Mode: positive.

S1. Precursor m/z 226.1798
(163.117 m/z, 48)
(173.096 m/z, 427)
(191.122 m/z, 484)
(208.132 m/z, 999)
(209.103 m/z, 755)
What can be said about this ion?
The ion is C13H24NO2+. This scan alone may not settle the call. Much of the strong signal is not assigned to this ion. RT = 26.2 min

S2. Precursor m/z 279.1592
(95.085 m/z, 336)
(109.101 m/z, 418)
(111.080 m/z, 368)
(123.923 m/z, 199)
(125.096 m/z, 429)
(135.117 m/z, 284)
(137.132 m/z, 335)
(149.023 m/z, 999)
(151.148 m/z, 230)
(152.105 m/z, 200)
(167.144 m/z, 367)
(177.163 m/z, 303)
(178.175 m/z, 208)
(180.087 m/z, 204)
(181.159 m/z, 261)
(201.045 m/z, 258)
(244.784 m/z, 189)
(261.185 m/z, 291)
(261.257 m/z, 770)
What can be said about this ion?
The ion is C16H23O4+. This scan alone may not settle the call. RT = 25.6 min.
Annotated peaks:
95.085 = C7H11+ (C9H12O4 lost)
109.101 = C8H13+ (C8H10O4 lost)
111.080 = C7H11O+ (C9H12O3 lost)
125.096 = C8H13O+ (C8H10O3 lost)
135.117 = C10H15+ (C6H8O4 lost)
137.132 = C10H17+ (C6H6O4 lost)
149.023 = C8H5O3+ (C8H18O lost)
151.148 = C11H19+ (C5H4O4 lost)
177.163 = C13H21+ (C3H2O4 lost)
181.159 = C12H21O+ (C4H2O3 lost)
Candidates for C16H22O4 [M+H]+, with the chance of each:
Octyl hydrogen phthalate, CCCCCCCCOC(=O)c1ccccc1C(=O)O, p=0.06
Diisobutyl phthalate, CC(C)COC(=O)c1ccccc1C(=O)OCC(C)C, p=0.03
Dibutyl phthalate, CCCCOC(=O)c1ccccc1C(=O)OCCCC, p=0.03
something else, p=0.88

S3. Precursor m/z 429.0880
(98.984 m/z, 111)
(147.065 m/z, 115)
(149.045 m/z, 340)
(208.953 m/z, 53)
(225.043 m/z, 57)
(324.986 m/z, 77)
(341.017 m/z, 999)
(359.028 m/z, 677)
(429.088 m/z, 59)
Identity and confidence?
Likely siloxane background ion. RT = 26.8 min

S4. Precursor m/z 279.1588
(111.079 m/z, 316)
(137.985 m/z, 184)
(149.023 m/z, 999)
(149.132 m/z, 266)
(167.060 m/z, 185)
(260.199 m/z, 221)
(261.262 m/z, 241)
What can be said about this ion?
C16H23O4+; most likely C16H22O4 as [M+H]+. No structure assigned. RT = 26.7 min.
Annotated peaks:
111.079 = C7H11O+ (C9H12O3 lost)
149.023 = C8H5O3+ (C8H18O lost)
149.132 = C11H17+ (C5H6O4 lost)
Candidates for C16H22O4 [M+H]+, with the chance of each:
Octyl hydrogen phthalate, CCCCCCCCOC(=O)c1ccccc1C(=O)O, p=0.15
Diisobutyl phthalate, CC(C)COC(=O)c1ccccc1C(=O)OCC(C)C, p=0.04
Dibutyl phthalate, CCCCOC(=O)c1ccccc1C(=O)OCCCC, p=0.04
something else, p=0.77

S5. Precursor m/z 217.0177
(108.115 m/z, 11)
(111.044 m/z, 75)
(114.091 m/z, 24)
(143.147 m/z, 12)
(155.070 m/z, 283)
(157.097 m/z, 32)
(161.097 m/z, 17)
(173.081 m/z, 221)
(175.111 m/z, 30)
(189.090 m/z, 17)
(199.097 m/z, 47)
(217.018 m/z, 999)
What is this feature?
Fragments with one fitting formula: 111.044 C6H7O2+. No formula scored well. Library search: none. RT = 24.4 min

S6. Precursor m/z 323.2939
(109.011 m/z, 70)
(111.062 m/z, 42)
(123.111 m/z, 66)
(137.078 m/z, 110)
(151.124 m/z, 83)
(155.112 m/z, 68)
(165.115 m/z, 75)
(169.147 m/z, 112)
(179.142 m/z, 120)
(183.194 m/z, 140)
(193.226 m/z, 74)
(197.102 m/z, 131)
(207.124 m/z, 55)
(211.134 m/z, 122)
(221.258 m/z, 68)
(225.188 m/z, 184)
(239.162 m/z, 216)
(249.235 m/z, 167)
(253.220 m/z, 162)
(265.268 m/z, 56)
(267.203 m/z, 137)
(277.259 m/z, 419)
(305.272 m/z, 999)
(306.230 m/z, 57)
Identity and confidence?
The ion is C21H39O2+. This scan alone may not settle the call. Much of the strong signal is not assigned to this ion. RT = 27.4 min

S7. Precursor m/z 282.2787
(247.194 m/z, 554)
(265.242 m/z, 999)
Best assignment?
The ion is C18H36NO+. This scan alone may not settle the call. RT = 24.3 min

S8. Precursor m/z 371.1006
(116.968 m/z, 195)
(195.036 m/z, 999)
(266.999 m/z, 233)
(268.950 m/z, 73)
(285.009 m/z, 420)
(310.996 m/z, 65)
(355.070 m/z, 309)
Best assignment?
Likely siloxane background ion. RT = 24.8 min

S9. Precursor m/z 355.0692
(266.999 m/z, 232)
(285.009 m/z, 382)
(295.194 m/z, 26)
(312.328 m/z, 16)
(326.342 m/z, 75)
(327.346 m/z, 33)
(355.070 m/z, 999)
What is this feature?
Likely siloxane background ion. RT = 24.9 min

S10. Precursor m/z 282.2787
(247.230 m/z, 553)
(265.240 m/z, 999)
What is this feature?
The ion is C18H36NO+. This scan alone may not settle the call. RT = 25.3 min

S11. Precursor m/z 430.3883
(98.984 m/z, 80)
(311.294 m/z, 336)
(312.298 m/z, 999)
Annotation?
Best ion formula, uncertain: C25H52NO4+. This scan alone may not settle the call. Much of the strong signal is not assigned to this ion. RT = 25.3 min

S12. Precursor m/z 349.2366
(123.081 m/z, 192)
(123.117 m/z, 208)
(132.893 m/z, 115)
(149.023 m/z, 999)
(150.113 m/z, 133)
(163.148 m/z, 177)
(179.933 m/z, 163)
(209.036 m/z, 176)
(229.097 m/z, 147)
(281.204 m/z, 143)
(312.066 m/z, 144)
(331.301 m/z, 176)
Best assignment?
Best ion formula, uncertain: C21H33O4+. RT = 24.2 min.
Annotated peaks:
123.081 = C8H11O+
123.117 = C9H15+
149.023 = C8H5O3+
163.148 = C12H19+ (C9H14O4 lost)

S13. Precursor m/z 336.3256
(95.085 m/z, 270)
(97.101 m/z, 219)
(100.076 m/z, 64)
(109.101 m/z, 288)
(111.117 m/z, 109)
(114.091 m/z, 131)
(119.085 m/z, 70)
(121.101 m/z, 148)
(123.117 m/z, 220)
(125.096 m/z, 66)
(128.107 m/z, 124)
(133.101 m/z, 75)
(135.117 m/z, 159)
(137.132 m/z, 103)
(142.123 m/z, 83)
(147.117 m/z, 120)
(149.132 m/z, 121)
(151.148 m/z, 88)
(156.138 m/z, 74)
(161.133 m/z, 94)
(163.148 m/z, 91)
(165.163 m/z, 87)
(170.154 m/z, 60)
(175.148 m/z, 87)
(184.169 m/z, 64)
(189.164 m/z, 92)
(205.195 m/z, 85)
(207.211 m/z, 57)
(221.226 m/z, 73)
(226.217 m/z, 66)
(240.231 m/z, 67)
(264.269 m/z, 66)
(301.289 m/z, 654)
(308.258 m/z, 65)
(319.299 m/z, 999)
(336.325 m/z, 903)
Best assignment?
A weak lead: FA 22:2 amide, C22H41NO, [M+H]+. RT = 24.0 min.
Annotated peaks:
95.085 = C7H11+
97.101 = C7H13+
100.076 = C5H10NO+
109.101 = C8H13+
111.117 = C8H15+
114.091 = C6H12NO+
119.085 = C9H11+
121.101 = C9H13+
123.117 = C9H15+
125.096 = C8H13O+
128.107 = C7H14NO+
133.101 = C10H13+
135.117 = C10H15+
137.132 = C10H17+ (C12H25NO lost)
142.123 = C8H16NO+ (C14H26 lost)
147.117 = C11H15+ (C11H27NO lost)
149.132 = C11H17+ (C11H25NO lost)
151.148 = C11H19+ (C11H23NO lost)
156.138 = C9H18NO+ (C13H24 lost)
161.133 = C12H17+ (C10H25NO lost)
163.148 = C12H19+ (C10H23NO lost)
165.163 = C12H21+ (C10H21NO lost)
170.154 = C10H20NO+ (C12H22 lost)
175.148 = C13H19+ (C9H23NO lost)
184.169 = C11H22NO+ (C11H20 lost)
205.195 = C15H25+ (C7H17NO lost)
207.211 = C15H27+ (C7H15NO lost)
221.226 = C16H29+ (C6H13NO lost)
226.217 = C14H28NO+ (C8H14 lost)
240.231 = C15H30NO+ (C7H12 lost)
264.269 = C18H34N+ (C4H8O lost)
301.289 = C22H37+ (H2O + NH3 lost)
319.299 = C22H39O+ (NH3 lost)
336.325 = C22H42NO+ (precursor)

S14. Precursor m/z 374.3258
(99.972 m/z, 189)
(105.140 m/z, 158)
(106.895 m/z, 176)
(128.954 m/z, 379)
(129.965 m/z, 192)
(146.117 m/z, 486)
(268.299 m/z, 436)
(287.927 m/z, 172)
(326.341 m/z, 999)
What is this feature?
Best ion formula, uncertain: C21H44NO4+. RT = 25.6 min

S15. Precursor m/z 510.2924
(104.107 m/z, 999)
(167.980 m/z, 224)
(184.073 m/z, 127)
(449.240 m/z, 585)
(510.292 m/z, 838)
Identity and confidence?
Fragments with one fitting formula: 104.107 C5H14NO+. Commonly read as 104.107 (choline), though other structures fit. Candidate ion formulas, none certain: C27H41N3NaO5+ (100% of fragment height). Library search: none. RT = 26.9 min

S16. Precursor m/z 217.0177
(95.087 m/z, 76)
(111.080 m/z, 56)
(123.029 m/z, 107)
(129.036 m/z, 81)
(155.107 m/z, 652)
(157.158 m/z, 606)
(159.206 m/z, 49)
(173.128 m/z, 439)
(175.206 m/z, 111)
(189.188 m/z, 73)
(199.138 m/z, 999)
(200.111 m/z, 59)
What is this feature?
No formula scored well. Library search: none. RT = 25.3 min

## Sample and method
Species: Homo sapiens
Acquired on: LTQ Orbitrap Velos
Preparation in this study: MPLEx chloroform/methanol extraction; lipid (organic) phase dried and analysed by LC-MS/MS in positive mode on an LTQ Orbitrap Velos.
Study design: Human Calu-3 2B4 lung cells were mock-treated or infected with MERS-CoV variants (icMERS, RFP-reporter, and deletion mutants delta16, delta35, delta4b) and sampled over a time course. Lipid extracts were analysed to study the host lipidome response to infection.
Run details: treatment: icMERS-CoV infection; time: 0 hours; method: lipidomics, positive mode; material: Calu-3 2B4 cells
Dataset: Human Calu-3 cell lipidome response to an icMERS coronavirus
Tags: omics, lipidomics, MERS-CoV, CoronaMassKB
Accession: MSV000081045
